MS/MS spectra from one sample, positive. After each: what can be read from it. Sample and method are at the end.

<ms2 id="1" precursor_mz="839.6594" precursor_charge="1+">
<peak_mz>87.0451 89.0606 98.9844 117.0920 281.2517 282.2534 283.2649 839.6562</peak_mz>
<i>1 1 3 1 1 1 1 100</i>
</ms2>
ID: Small ions: 117.0920 C6H13O2+, 89.0606 C4H9O2+, 87.0451 C4H7O2+. Often a marker: 89.0606 (polyethylene glycol unit); isomers are possible. Eluted at 7.4 min.

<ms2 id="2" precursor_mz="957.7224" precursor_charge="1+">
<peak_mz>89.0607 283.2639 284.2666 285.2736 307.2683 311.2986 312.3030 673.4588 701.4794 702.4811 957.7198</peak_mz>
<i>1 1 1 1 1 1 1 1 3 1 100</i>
<ann>"" "C18H35O2+" "" "" "" "" "" "" "C36H70NaO11+" "" "precursor"</ann>
</ms2>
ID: Ion C52H102NaO13+, likely [M+Na]+ of C52H102O13; structure open. Likely class: Glycerolipids. This ion alone may not settle the call. (p = 0.75). Eluted at 7.5 min.

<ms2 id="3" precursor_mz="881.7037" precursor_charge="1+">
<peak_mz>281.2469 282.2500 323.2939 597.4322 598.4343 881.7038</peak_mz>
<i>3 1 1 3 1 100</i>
<ann>"" "" "" "C32H62NaO8+" "" "precursor"</ann>
</ms2>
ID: Tentative composition C50H98NaO10+. This scan alone may not settle the call. (p = 0.68). Eluted at 7.3 min.
Ranked candidates for C50H98O10 [M+Na]+: CCCCCCCCCCCCCCCCCC(=O)OCCOCCOCCOCCOCCOCCOCCOC(=O)CCCCCCCCCCCCCCCCC 0.28; CCCCCCCCCCCCCCCCCC(=O)OCC(COCCOCCOCCOCCOCCOC)OC(=O)CCCCCCCCCCCCCCCCC 0.03; other 0.69

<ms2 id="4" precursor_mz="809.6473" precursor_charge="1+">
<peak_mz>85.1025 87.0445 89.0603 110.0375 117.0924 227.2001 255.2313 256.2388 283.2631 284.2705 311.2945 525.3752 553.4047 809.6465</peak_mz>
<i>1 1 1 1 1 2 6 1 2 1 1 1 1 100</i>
<ann>"" "C4H7O2+" "" "" "" "C14H27O2+" "C16H31O2+" "" "C18H35O2+" "" "C20H39O2+" "C28H54NaO7+" "" "precursor"</ann>
</ms2>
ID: [M+Na]+ of C46H90O9; a weak lead is CCCCCCCCCCCCCCCCCC(=O)OCCOCCOCCOCCOCCOCCOC(=O)CCCCCCCCCCCCCCC or something close to it. This ion alone may not settle the call. (p = 0.69). Eluted at 7.3 min.

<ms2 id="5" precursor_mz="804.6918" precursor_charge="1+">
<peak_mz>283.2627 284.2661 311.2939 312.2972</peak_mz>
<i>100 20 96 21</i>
<ann>"C18H35O2+" "" "C20H39O2+" ""</ann>
</ms2>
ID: Likely CCCCCCCCCCCCCCCCCC(=O)OCCOCCOCCOCCOCCOCCOC(=O)CCCCCCCCCCCCCCC or a close isomer (C46H90O9, [M+NH4]+). (p = 0.73). Eluted at 7.3 min.
Ranked candidates for C46H90O9 [M+NH4]+: CCCCCCCCCCCCCCCCCC(=O)OCCOCCOCCOCCOCCOCCOC(=O)CCCCCCCCCCCCCCC 0.73; other 0.27

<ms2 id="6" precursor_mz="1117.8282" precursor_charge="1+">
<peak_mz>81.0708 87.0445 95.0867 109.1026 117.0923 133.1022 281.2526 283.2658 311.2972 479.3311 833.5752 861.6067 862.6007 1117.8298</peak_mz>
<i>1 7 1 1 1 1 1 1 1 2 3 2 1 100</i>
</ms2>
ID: Small ions: 95.0867 C7H11+, 87.0445 C4H7O2+, 81.0708 C6H9+. Eluted at 7.4 min.

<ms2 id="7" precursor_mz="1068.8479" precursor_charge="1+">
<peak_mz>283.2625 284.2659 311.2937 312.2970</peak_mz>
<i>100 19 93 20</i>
<ann>"C18H35O2+" "" "C20H39O2+" ""</ann>
</ms2>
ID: [M+NH4]+ of C58H114O15; a weak lead is CCCCCCCCCCCCCCCCCC(=O)OCCOCCOCCOCCOCCOCCOCCOCCOCCOCCOCCOCCOC(=O)CCCCCCCCCCCCCCC or something close to it. This scan alone may not settle the call. (p = 0.70). Eluted at 7.4 min.
Ranked candidates for C58H114O15 [M+NH4]+: CCCCCCCCCCCCCCCCCC(=O)OCCOCCOCCOCCOCCOCCOCCOCCOCCOCCOCCOCCOC(=O)CCCCCCCCCCCCCCC 0.70; other 0.30

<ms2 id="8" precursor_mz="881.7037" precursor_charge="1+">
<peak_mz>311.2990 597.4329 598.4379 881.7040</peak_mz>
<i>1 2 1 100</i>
<ann>"" "C32H62NaO8+" "" "precursor"</ann>
</ms2>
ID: Tentative composition C50H98NaO10+. This scan alone may not settle the call. (p = 0.71). Eluted at 7.4 min.
Ranked candidates for C50H98O10 [M+Na]+: CCCCCCCCCCCCCCCCCC(=O)OCCOCCOCCOCCOCCOCCOCCOC(=O)CCCCCCCCCCCCCCCCC 0.28; CCCCCCCCCCCCCCCCCC(=O)OCC(COCCOCCOCCOCCOCCOC)OC(=O)CCCCCCCCCCCCCCCCC 0.03; other 0.69

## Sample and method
Sample origin: Homo sapiens
MS platform: Q Exactive
Preparation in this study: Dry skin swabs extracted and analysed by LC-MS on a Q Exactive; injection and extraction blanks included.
Study design: Skin swabs from the left hip of two human corpses were collected at multiple time points during a forensic decomposition study. The design follows days since placement and the transition before and after body rupture.
Material: skin swab, left hip (dry swab)
Clinical group: post rupture
Time: 10 days since placement
Project: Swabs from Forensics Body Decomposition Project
